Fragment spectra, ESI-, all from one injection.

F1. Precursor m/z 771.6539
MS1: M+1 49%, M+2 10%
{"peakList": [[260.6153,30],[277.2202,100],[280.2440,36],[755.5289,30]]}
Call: Best ion formula, uncertain: C49H87O6-. This scan alone may not settle the call. Some main peaks are unassigned, so the spectrum may be mixed. Observed at 6.2 min. Collision energy 20.

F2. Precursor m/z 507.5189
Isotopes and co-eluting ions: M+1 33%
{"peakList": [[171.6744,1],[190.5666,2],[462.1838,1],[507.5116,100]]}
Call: Best ion formula, uncertain: C34H67O2-. This scan alone may not settle the call. Observed at 7.3 min. Collision energy 20.

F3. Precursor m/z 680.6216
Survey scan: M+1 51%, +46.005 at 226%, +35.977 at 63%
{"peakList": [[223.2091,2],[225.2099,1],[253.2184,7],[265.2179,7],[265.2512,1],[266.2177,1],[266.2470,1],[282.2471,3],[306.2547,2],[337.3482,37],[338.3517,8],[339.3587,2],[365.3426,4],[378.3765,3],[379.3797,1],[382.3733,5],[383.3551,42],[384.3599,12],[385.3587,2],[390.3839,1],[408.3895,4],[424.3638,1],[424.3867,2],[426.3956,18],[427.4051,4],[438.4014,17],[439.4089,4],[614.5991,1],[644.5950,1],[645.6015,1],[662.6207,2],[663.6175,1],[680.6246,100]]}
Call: C42H82NO5-; most likely C42H83NO5 as [M-H]-. No structure assigned. Likely class: Sphingolipids. This scan alone may not settle the call. (p = 0.92). Observed at 5.7 min. Collision energy 20.
Peak formulas, by exact mass: 680.6246 C42H82NO5- precursor | 426.3956 C26H52NO3- | 383.3551 C24H47O3- | 378.3765 C25H48NO- | 365.3426 C24H45O2- | 337.3482 C23H45O- | 265.2179 C17H29O2- | 253.2184 C16H29O2-

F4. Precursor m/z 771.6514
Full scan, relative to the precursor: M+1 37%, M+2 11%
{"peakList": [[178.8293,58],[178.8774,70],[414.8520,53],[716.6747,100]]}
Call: Best ion formula, uncertain: C49H87O6-. This scan alone may not settle the call. Some main peaks are unassigned, so the spectrum may be mixed. Observed at 6.2 min. Collision energy 20.

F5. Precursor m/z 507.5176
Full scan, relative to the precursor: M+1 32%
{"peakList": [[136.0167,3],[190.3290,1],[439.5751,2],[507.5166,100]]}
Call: Best ion formula, uncertain: C34H67O2-. This scan alone may not settle the call. Observed at 7.4 min. Collision energy 20.

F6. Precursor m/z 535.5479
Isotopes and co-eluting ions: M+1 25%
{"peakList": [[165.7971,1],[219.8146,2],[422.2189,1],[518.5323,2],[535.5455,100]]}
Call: Best ion formula, uncertain: C36H71O2-. Observed at 7.8 min. Collision energy 20.

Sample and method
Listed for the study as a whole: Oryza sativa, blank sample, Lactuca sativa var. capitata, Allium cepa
Mass spectrometer: Waters Xevo G2 Q-Tof
Sample: tissue: leaf, stem; organism: Benincasa hispida; growth med: soil (promix and vermiculite)
Dataset: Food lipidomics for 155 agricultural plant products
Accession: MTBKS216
